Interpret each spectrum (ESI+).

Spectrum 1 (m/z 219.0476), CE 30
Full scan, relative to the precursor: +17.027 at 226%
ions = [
    (53.0389, 147, "C4H5+"),
    (63.9247, 20),
    (77.0390, 38, "C6H5+ phenyl"),
    (95.0493, 494, "C6H7O+"),
    (105.0450, 165),
    (127.8859, 28),
    (141.0007, 865, "C6H5O2S+ (loss of C6H6)"),
    (219.0477, 999, "C12H11O2S+ (precursor)")
]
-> [M+H]+ of C12H10O2S, probably Diphenylsulfone, O=S(=O)(c1ccccc1)c1ccccc1. Class: Benzene and substituted derivatives. Confidence 0.90. Retention time: 872 s.
Possible structures for C12H10O2S [M+H]+ (probability): Diphenylsulfone, O=S(=O)(c1ccccc1)c1ccccc1 (90%); not listed (10%)

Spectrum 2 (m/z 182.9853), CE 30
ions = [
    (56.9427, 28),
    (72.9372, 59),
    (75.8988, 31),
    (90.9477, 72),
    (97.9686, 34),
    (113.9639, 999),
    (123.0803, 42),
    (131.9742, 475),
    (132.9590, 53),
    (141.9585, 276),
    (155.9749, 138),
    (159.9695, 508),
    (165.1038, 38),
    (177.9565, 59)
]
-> Reads as inorganic or metal-containing ion. Confidence 0.80. Retention time: 872 s.

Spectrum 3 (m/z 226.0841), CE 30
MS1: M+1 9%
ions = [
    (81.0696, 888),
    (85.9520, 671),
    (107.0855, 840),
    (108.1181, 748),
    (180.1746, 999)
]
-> The ion is C9H17KNO3+. Another ion of the same compound would help confirm this. Retention time: 873 s.

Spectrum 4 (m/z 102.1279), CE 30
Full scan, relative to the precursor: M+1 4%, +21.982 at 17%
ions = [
    (56.0499, 132),
    (58.0655, 99, "C3H8N+ (loss of C3H8)"),
    (60.0447, 14),
    (72.0807, 20, "C4H10N+ (loss of C2H6)"),
    (74.0238, 30),
    (74.0601, 25),
    (74.0966, 156, "C4H12N+ (loss of C2H4)"),
    (84.0446, 18),
    (85.0286, 67),
    (90.9706, 12),
    (102.1279, 999, "C6H16N+ (precursor)")
]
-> Tentatively Triethylamine, CCN(CC)CC (C6H15N, [M+H]+). Confidence 0.68. Retention time: 873 s.
Possible structures for C6H15N [M+H]+ (probability): Triethylamine, CCN(CC)CC (68%); hexylamine, CCCCCCN (5%); not listed (27%)

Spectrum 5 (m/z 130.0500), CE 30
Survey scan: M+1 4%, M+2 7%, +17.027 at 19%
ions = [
    (84.0445, 999, "C4H6NO+ (loss of CH2O2)"),
    (130.0500, 196, "C5H8NO3+ (precursor)")
]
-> Likely formula C5H7NO3 ([M+H]+, ion C5H8NO3+). Confidence 0.71. Retention time: 874 s.
Possible structures for C5H7NO3 [M+H]+ (probability): Pyroglutamic acid, O=C1CCC(C(=O)O)N1 (30%); not listed (70%)

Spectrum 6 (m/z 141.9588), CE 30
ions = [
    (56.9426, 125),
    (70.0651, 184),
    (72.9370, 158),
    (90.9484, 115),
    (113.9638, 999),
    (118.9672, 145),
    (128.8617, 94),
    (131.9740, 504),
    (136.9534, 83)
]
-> Reads as inorganic or metal-containing ion. Confidence 0.80. The spectrum may be mixed. Retention time: 871 s.

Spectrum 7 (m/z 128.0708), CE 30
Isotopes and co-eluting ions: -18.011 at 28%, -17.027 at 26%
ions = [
    (82.0650, 873, "C5H8N+ (loss of CH2O2)"),
    (100.0761, 231, "C5H10NO+ (loss of CO)"),
    (128.0704, 999, "C6H10NO2+ (precursor)")
]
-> The ion is C6H10NO2+. A better scan would help confirm this. Confidence 0.96. Retention time: 872 s.
Possible structures for C6H9NO2 [M+H]+ (probability): 5-methylidenepyrrolidine-2-carboxylic acid, C=C1CCC(C(=O)O)N1 (6%); 5-methyl-2,3-dihydro-1H-pyrrole-2-carboxylic acid, CC1=CCC(C(=O)O)N1 (3%); 4-methyl-2,3-dihydro-1H-pyrrole-2-carboxylic acid, CC1=CNC(C(=O)O)C1 (3%); not listed (88%)

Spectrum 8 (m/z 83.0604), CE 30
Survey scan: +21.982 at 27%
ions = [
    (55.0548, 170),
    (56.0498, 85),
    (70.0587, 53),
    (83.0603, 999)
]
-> The ion is C4H7N2+. Retention time: 874 s.

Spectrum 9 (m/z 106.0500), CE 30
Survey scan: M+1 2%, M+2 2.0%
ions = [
    (60.0447, 999, "C2H6NO+ (loss of CH2O2)"),
    (63.0853, 21),
    (64.9276, 129),
    (88.0395, 145, "C3H6NO2+ (loss of H2O)"),
    (103.1014, 23),
    (106.0501, 28, "C3H8NO3+ (precursor)")
]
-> Tentatively SERINE, NC(CO)C(=O)O (C3H7NO3, [M+H]+). Class: Carboxylic acids and derivatives. Confidence 0.62. Retention time: 872 s.
Possible structures for C3H7NO3 [M+H]+ (probability): SERINE, NC(CO)C(=O)O (62%); not listed (38%)

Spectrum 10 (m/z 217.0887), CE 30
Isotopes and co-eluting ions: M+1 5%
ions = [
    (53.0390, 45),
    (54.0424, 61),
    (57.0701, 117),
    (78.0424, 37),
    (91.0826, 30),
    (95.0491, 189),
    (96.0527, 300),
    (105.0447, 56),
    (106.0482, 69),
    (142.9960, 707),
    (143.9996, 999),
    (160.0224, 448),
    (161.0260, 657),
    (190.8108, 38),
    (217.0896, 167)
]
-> Probably not a sample metabolite as such: magnesium adduct ion, MgC4H16N3O4Na+. Confidence 0.55. Retention time: 875 s.

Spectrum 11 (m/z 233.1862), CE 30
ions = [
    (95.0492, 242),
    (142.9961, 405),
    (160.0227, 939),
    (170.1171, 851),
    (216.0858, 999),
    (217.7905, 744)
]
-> Ion formula probably C11H25N2O3+. Much of the strong signal is not assigned to this ion. The spectrum may be mixed. Retention time: 871 s.

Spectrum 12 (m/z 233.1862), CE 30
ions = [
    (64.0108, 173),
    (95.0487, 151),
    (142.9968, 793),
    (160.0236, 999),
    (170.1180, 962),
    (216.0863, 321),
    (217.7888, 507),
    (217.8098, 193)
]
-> Ion formula probably C11H25N2O3+. Much of the strong signal is not assigned to this ion. The spectrum may be mixed. Retention time: 875 s.

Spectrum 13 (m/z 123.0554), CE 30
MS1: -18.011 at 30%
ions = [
    (80.0494, 126, "C5H6N+ (loss of HNCO)"),
    (96.0448, 26, "C5H6NO+ (loss of HCN)"),
    (102.0327, 23),
    (123.0555, 999, "C6H7N2O+ (precursor)")
]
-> Tentatively Nicotinamide, NC(=O)c1cccnc1 (C6H6N2O, [M+H]+). Confidence 0.60. Retention time: 872 s.
Possible structures for C6H6N2O [M+H]+ (probability): Nicotinamide, NC(=O)c1cccnc1 (60%); Isonicotinamide, NC(=O)c1ccncc1 (13%); not listed (27%)

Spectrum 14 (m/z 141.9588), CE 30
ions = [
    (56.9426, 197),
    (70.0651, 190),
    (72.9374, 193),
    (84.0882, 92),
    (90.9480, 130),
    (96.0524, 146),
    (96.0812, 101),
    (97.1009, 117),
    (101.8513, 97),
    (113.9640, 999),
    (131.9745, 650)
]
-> Reads as inorganic or metal-containing ion. Confidence 0.80. The spectrum may be mixed. Retention time: 875 s.

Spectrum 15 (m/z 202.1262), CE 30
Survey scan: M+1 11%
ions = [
    (63.0169, 13),
    (65.0058, 62, "CH5OS+"),
    (69.0698, 16),
    (72.0809, 18, "C4H10N+"),
    (76.1001, 15),
    (79.0544, 30, "C6H7+"),
    (81.0698, 32, "C6H9+"),
    (82.0653, 33, "C5H8N+"),
    (93.0701, 191, "C7H9+"),
    (95.0856, 58, "C7H11+"),
    (96.0809, 76, "C6H10N+"),
    (114.9565, 34),
    (121.1012, 80, "C9H13+ (loss of CH7NOS)"),
    (132.9669, 52),
    (138.1279, 411, "C9H16N+ (loss of CH4OS)"),
    (178.9600, 71),
    (184.1334, 20),
    (202.1263, 999, "C10H20NOS+ (precursor)")
]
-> [M+H]+ of C10H19NOS, probably 9-methanesulfinylnonanenitrile, C[S+]([O-])CCCCCCCCC#N. Confidence 0.78. Retention time: 873 s.
Possible structures for C10H19NOS [M+H]+ (probability): 9-methanesulfinylnonanenitrile, C[S+]([O-])CCCCCCCCC#N (78%); not listed (22%)

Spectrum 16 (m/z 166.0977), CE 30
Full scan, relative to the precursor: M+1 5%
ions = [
    (120.0809, 255),
    (124.0870, 999, "C6H10N3+ (loss of C2H2O)"),
    (125.0708, 90, "C6H9N2O+ (loss of C2H3N)"),
    (166.0979, 396, "C8H12N3O+ (precursor)")
]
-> Likely formula C8H11N3O ([M+H]+, ion C8H12N3O+). Confidence 0.86. Retention time: 871 s.

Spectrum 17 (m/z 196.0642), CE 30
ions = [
    (81.0699, 131, "C6H9+"),
    (84.0445, 156, "C4H6NO+"),
    (95.0856, 126),
    (196.0645, 999, "C6H14NO4S+ (precursor)")
]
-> [M+H]+ of C6H13NO4S, probably MES, O=S(=O)(O)CCN1CCOCC1. A better scan would help confirm this. Confidence 0.88. The spectrum may be mixed. Retention time: 872 s.
Possible structures for C6H13NO4S [M+H]+ (probability): MES, O=S(=O)(O)CCN1CCOCC1 (88%); not listed (12%)

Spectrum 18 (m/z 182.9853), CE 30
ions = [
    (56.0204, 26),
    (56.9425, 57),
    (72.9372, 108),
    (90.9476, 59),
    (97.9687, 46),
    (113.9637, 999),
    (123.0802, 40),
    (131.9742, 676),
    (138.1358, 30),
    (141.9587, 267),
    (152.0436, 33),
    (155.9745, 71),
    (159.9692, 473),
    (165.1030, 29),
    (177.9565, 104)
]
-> Reads as inorganic or metal-containing ion. Confidence 0.80. Retention time: 875 s.

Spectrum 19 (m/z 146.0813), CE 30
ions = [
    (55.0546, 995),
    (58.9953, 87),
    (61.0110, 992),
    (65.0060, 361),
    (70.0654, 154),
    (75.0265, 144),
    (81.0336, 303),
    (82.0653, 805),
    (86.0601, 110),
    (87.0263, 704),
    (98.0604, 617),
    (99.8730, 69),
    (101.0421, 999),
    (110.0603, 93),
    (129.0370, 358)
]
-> The ion is C6H12NO3+. The spectrum may be mixed. Retention time: 874 s.

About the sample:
Source: Arabidopsis thaliana
Instrument: Thermo Q Exactive HF hybrid Orbitrap
Material: plant tissue
Method: HILIC amide, positive mode
Study: Arabidopsis Nit1 knockout metabolomics
